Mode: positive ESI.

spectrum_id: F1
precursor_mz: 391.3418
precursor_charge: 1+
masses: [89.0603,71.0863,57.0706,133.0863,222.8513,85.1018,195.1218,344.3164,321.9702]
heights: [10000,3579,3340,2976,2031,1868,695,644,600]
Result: [M+H]+ of C22H46O5; a weak lead is 2-[2-[2-(2-tetradecoxyethoxy)ethoxy]ethoxy]ethanol, CCCCCCCCCCCCCCOCCOCCOCCOCCO or something close to it. Likely class: Organooxygen compounds. Confidence 0.64. It comes off at 6.2 min.
Assigned peaks: 57.0706 C4H9+ | 71.0863 C5H11+ | 85.1018 C6H13+
Ranked candidates for C22H46O5 [M+H]+: 64% 2-[2-[2-(2-tetradecoxyethoxy)ethoxy]ethoxy]ethanol, CCCCCCCCCCCCCCOCCOCCOCCOCCO | 36% something else

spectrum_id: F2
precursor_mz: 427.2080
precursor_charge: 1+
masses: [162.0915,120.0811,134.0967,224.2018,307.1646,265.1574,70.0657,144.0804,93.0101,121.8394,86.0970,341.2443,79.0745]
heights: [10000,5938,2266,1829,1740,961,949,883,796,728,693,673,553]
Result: Ion C20H31N2O8+, likely [M+H]+ of C20H30N2O8; structure open. Confidence 0.84. It comes off at 2.4 min.
Assigned peaks: 70.0657 C4H8N+ | 86.0970 C5H12N+ | 120.0811 C8H10N+ | 134.0967 C9H12N+ | 144.0804 C10H10N+ | 162.0915 C10H12NO+ | 224.2018 C14H26NO+
Ranked candidates for C20H30N2O8 [M+H]+: 16% CC(C)C(NC(=O)C(Cc1ccccc1)NC1OC(CO)C(O)C(O)C1O)C(=O)O (in silico) | 84% something else

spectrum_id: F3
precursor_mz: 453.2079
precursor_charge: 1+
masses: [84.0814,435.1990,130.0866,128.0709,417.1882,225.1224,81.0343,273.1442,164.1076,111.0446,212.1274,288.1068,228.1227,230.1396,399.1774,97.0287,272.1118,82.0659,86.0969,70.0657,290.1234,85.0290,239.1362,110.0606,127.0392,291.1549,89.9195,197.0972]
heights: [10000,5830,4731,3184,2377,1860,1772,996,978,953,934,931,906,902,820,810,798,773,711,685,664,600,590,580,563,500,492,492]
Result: Ion formula probably C18H33N2O11+. Confidence 0.68. It comes off at 0.3 min.
Assigned peaks: 70.0657 C4H8N+ | 81.0343 C5H5O+ | 82.0659 C5H8N+ | 84.0814 C5H10N+ | 85.0290 C4H5O2+ | 86.0969 C5H12N+ | 97.0287 C5H5O2+ | 110.0606 C6H8NO+ | 111.0446 C6H7O2+ | 127.0392 C6H7O3+ | 128.0709 C6H10NO2+ | 130.0866 C6H12NO2+ | 164.1076 C10H14NO+ | 197.0972 C14H13O+ | 228.1227 C11H18NO4+ | 230.1396 C11H20NO4+ | 290.1234 C12H20NO7+ | 291.1549 C12H23N2O6+ | 399.1774 C18H27N2O8+ loss of 3 H2O | 417.1882 C18H29N2O9+ loss of 2 H2O | 435.1990 C18H31N2O10+ loss of H2O

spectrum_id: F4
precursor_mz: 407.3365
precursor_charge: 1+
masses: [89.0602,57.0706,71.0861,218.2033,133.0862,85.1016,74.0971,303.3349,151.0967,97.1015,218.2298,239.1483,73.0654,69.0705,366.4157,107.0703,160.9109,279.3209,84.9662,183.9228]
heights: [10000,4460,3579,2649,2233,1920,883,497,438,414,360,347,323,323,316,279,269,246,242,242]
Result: [M+H]+ of C22H46O6; probably Laureth-5, CCCCCCCCCCCCOCCOCCOCCOCCOCCO or a near isomer. Confidence 0.87. It comes off at 5.9 min.
Assigned peaks: 57.0706 C4H9+ | 71.0861 C5H11+ | 85.1016 C6H13+ | 97.1015 C7H13+ | 151.0967 C6H15O4+ | 218.2033 C16H26+•
Ranked candidates for C22H46O6 [M+H]+: 87% Laureth-5, CCCCCCCCCCCCOCCOCCOCCOCCOCCO | 13% something else

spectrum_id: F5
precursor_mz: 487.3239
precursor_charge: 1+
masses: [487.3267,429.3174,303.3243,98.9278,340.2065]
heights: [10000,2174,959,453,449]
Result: Ion formula probably C24H48NaO8+. This scan alone may not settle the call. It comes off at 5.9 min.

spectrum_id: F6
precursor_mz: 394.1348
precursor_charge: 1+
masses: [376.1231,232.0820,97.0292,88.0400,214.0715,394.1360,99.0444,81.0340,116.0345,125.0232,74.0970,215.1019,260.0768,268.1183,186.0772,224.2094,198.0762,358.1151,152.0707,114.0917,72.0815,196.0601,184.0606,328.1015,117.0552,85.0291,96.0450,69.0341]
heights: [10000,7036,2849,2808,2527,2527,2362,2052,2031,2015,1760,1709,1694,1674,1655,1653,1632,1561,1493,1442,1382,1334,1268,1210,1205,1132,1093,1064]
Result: Ion formula probably C15H24NO11+. Confidence 0.89. It comes off at 0.4 min.
Assigned peaks: 69.0341 C4H5O+ | 72.0815 C4H10N+ | 74.0970 C4H12N+ | 81.0340 C5H5O+ | 85.0291 C4H5O2+ | 88.0400 C3H6NO2+ | 96.0450 C5H6NO+ | 97.0292 C5H5O2+ | 99.0444 C5H7O2+ | 114.0917 C6H12NO+ | 116.0345 C4H6NO3+ | 117.0552 C5H9O3+ | 125.0232 C6H5O3+ | 152.0707 C8H10NO2+ | 184.0606 C8H10NO4+ | 186.0772 C8H12NO4+ | 196.0601 C9H10NO4+ | 198.0762 C9H12NO4+ | 214.0715 C9H12NO5+ | 232.0820 C9H14NO6+ | 260.0768 C10H14NO7+ | 268.1183 C13H18NO5+ | 358.1151 C15H20NO9+ loss of 2 H2O | 394.1360 precursor

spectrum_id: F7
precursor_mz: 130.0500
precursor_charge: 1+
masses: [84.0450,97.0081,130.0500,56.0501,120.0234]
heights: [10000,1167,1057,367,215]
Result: Ion C5H8NO3+, likely [M+H]+ of C5H7NO3; structure open. Confidence 0.80. It comes off at 0.2 min.
Assigned peaks: 84.0450 C4H6NO+ loss of CH2O2 | 130.0500 precursor
Ranked candidates for C5H7NO3 [M+H]+: 27% Pyroglutamic acid, O=C1CCC(C(=O)O)N1 | 5% 5-hydroxy-2,3-dihydro-1H-pyrrole-2-carboxylic acid, O=C(O)C1CC=C(O)N1 | 5% 4-Oxoproline, O=C1CNC(C(=O)O)C1 | 63% something else

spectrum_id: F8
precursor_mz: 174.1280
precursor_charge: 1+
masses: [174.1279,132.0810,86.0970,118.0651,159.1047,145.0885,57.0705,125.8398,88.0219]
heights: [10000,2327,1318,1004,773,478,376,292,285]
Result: [M+H]+ of C12H15N; probably 2,2,4-Trimethyl-1,2-dihydroquinoline, CC1=CC(C)(C)Nc2ccccc21 or a near isomer. Confidence 0.73. It comes off at 1.6 min.
Assigned peaks: 57.0705 C4H9+ | 86.0970 C5H12N+ loss of C7H4 | 118.0651 C8H8N+ loss of C4H8 | 132.0810 C9H10N+ loss of C3H6 | 145.0885 C10H11N+• | 159.1047 C11H13N+• | 174.1279 precursor
Ranked candidates for C12H15N [M+H]+: 48% 2,2,4-Trimethyl-1,2-dihydroquinoline, CC1=CC(C)(C)Nc2ccccc21 | 52% something else

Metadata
Listed for the study as a whole: Botrytis cinerea, Bacillus subtilis
Mass spectrometer: Q Exactive HF
Study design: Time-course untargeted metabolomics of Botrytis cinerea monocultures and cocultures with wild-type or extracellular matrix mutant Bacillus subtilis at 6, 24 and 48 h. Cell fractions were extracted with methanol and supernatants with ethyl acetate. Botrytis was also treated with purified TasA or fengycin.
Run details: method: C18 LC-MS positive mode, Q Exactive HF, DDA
Data set: Botrytis-Bacillus - Interaction
